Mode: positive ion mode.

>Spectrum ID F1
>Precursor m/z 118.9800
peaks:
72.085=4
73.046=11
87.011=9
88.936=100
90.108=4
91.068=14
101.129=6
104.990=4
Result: Reads as inorganic or metal-containing ion. This scan alone may not settle the call. (p = 0.78). It comes off at 0.2 min.

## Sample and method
Species: Homo sapiens
Instrument: LTQ Orbitrap Velos (Thermo Scientific)
Study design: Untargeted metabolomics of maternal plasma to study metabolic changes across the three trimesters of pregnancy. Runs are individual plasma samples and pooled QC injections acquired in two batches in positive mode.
Material: maternal plasma
Data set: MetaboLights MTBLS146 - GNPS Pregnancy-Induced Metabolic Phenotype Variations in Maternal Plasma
Keywords: Homo sapiens
